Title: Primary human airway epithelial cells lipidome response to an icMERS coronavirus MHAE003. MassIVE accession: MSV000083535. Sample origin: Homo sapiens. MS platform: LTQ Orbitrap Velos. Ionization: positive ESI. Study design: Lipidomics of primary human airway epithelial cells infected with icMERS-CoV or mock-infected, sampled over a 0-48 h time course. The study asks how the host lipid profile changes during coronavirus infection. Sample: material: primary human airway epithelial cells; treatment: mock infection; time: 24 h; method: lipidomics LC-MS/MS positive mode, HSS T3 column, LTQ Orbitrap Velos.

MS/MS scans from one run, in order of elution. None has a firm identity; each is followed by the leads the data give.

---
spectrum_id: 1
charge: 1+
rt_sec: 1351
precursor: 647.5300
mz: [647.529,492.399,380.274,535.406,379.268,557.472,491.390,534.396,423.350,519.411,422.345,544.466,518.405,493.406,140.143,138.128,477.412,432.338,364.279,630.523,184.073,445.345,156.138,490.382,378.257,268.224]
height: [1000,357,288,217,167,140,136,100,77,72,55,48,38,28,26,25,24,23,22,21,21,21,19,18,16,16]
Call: By mass alone: 140.143 C9H18N+, 138.128 C9H16N+.

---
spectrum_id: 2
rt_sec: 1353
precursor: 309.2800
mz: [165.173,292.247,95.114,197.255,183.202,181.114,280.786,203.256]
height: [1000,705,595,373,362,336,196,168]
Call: Tentative composition C20H37O2+. A better scan would help confirm this. Some main peaks are unassigned, so the spectrum may be mixed.

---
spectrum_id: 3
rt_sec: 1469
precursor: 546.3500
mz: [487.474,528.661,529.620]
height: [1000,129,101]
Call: The ion is C26H54NNaO7P+. A better scan would help confirm this. Some main peaks are unassigned, so the spectrum may be mixed.

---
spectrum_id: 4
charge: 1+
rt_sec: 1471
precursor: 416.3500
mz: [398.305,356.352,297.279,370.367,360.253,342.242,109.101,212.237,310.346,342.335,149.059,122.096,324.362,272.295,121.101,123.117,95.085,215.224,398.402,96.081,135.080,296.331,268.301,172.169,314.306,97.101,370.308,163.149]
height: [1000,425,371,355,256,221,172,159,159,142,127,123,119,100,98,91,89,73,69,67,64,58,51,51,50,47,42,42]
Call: By mass alone: 123.117 C9H15+, 122.096 C8H12N+, 121.101 C9H13+, 109.101 C8H13+, 96.081 C6H10N+, 95.085 C7H11+.

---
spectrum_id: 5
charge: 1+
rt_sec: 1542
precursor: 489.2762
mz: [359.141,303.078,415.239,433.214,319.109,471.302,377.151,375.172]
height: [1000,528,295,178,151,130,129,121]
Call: Candidate ion formulas, none certain: C28H42O5P+, score 0.17; C27H41N2O4S+, score 0.08. Neutral losses: C4H8 to 433.214.

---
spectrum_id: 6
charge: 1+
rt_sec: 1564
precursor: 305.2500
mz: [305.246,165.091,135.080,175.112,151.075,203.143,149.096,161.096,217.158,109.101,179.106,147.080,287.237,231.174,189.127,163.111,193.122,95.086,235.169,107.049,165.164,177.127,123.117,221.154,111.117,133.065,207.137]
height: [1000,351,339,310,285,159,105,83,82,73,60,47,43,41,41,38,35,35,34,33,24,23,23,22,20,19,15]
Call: By mass alone: 95.086 C7H11+.

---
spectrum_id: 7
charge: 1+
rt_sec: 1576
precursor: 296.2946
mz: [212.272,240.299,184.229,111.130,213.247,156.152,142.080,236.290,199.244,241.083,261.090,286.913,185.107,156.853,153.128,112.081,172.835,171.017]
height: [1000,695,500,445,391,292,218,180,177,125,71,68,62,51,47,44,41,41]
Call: Tentative composition C19H38NO+. A better scan would help confirm this. Some main peaks are unassigned, so the spectrum may be mixed.

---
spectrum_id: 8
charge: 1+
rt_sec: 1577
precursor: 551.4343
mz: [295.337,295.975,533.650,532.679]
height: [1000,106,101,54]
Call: Candidate ion formulas, none certain: C39H55N2+, score 0.10.

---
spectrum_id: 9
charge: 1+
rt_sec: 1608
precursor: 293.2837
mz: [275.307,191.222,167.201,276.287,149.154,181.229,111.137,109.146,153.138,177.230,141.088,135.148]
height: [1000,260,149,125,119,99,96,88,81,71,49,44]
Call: The ion is C20H37O+. A better scan would help confirm this. Some main peaks are unassigned, so the spectrum may be mixed.

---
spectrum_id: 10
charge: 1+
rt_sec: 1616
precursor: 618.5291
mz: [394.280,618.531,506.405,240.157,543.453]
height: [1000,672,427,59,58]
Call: Likely inorganic or metal-containing ion. A better scan would help confirm this.

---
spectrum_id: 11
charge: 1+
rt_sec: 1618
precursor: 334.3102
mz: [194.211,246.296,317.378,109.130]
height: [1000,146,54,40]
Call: The ion is C22H40NO+. A better scan would help confirm this. Some main peaks are unassigned, so the spectrum may be mixed.

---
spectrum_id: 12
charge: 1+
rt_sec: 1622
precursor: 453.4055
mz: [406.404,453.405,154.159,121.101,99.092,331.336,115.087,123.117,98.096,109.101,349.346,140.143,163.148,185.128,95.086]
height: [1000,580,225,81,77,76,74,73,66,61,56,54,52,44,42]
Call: Candidate ion formulas, none certain: C27H53N2O3+, score 0.26. By mass alone: 154.159 C10H20N+, 140.143 C9H18N+, 123.117 C9H15+, 121.101 C9H13+, 115.087 C5H11N2O+, 109.101 C8H13+, 99.092 C5H11N2+, 98.096 C6H12N+.

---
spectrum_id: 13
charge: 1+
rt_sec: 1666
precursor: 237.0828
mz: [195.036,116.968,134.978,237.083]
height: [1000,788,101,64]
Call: Probably not a sample metabolite as such: calcium adduct ion, CaC8H21O3S+.

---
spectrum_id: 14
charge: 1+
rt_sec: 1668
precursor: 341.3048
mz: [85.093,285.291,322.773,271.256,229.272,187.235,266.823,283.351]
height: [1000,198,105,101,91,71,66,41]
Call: The ion is C21H41O3+. A better scan would help confirm this. Some main peaks are unassigned, so the spectrum may be mixed.

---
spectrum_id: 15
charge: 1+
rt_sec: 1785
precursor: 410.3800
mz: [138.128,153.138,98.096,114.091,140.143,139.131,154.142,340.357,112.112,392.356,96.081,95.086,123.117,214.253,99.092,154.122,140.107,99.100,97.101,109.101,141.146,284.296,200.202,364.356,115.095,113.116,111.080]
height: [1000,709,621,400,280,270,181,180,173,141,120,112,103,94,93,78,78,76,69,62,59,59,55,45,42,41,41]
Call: By mass alone: 153.138 C9H17N2+, 140.143 C9H18N+, 138.128 C9H16N+, 123.117 C9H15+, 112.112 C7H14N+, 98.096 C6H12N+, 96.081 C6H10N+, 95.086 C7H11+.

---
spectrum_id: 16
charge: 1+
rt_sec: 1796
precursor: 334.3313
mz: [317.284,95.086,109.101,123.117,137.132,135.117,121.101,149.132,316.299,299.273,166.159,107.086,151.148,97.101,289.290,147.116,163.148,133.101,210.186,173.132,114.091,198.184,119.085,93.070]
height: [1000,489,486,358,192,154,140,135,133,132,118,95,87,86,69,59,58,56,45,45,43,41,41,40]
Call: By mass alone: 133.101 C10H13+, 123.117 C9H15+, 121.101 C9H13+, 109.101 C8H13+, 107.086 C8H11+, 97.101 C7H13+, 95.086 C7H11+.

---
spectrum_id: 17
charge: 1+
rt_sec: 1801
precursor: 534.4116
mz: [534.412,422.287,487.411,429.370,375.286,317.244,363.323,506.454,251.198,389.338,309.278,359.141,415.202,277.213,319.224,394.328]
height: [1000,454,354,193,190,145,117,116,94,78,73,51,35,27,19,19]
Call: Fragments: 422.287 C22H41NNaO5+, 375.286 C22H40NaO3+, 363.323 C22H44NaO2+, 317.244 C19H34NaO2+. C30H57NNaO5+; most likely C30H57NO5 as [M+Na]+. No structure assigned.

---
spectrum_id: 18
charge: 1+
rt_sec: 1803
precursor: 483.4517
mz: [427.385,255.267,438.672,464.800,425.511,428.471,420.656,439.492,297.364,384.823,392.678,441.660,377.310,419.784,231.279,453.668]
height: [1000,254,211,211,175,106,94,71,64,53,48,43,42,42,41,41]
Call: Tentative composition C29H59N2O3+. Some main peaks are unassigned, so the spectrum may be mixed.

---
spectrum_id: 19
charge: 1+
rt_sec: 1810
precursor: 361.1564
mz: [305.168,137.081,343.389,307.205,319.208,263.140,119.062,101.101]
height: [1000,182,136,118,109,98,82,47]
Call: Candidate ion formulas, none certain: C20H26O4P+, score 0.16.
